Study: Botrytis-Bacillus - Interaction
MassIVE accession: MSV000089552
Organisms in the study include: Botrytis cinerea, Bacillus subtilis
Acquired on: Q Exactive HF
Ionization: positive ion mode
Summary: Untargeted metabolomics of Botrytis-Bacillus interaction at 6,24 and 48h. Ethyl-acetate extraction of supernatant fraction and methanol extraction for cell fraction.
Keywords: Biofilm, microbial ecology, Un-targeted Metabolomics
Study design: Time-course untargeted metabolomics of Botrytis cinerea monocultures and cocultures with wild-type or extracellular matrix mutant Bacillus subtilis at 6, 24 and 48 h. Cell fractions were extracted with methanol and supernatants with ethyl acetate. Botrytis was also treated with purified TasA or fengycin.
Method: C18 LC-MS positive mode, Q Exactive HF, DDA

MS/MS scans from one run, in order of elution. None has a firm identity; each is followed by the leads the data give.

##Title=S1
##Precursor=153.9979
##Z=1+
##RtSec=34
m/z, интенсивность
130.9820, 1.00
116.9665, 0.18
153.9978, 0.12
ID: Likely inorganic or metal-containing ion. Confidence 0.80.

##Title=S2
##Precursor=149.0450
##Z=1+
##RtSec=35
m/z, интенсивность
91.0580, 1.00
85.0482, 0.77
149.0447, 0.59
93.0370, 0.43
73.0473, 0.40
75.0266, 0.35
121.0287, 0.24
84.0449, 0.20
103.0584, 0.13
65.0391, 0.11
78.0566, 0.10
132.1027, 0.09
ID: By mass alone: 84.0449 C4H6NO+. Commonly read as 84.0449 (glutamate or glutamine fragment), though other structures fit.

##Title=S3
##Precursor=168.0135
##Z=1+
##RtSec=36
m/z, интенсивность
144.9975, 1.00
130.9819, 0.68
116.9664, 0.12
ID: Likely inorganic or metal-containing ion. This scan alone may not settle the call. Confidence 0.78.

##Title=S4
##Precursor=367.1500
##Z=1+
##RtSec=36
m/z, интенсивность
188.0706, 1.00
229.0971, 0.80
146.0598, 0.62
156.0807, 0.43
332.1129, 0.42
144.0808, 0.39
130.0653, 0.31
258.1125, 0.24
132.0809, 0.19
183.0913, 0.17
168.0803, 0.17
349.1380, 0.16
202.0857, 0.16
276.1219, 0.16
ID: Tentatively 1-beta-D-Glucopyranosyl-L-tryptophan, NC(Cc1cn(C2OC(CO)C(O)C(O)C2O)c2ccccc12)C(=O)O (C17H22N2O7, [M+H]+). Class: Nucleoside and nucleotide analogues. Confidence 0.70.
Candidates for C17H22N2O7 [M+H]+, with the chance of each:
- 1-beta-D-Glucopyranosyl-L-tryptophan, NC(Cc1cn(C2OC(CO)C(O)C(O)C2O)c2ccccc12)C(=O)O (0.70)
- Tryptophan 2-C-mannoside, NC(Cc1c(C2OC(CO)C(O)C(O)C2O)[nH]c2ccccc12)C(=O)O (0.09)
- something else (0.21)

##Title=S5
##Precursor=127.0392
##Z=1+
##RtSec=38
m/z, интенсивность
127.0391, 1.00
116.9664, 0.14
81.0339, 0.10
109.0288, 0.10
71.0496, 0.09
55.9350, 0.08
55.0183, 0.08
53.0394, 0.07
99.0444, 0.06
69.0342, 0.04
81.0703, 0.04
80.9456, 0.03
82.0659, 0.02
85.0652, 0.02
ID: Ion formula C6H7O3+; adduct and structure open. Confidence 1.00.

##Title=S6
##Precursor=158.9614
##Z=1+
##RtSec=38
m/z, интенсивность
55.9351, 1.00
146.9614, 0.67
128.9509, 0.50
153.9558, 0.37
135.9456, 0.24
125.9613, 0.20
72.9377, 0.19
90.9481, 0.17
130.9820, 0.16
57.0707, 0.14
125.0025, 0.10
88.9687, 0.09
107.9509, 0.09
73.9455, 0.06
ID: Likely inorganic or metal-containing ion. Confidence 0.80.

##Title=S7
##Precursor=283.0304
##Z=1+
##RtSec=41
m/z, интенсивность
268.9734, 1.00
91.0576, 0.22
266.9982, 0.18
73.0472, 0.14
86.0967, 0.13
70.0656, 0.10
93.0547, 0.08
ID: Likely inorganic or metal-containing ion. This scan alone may not settle the call. Confidence 0.78.

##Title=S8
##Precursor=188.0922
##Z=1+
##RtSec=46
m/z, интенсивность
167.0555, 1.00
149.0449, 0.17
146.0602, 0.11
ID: Likely siloxane background ion. Confidence 0.95.
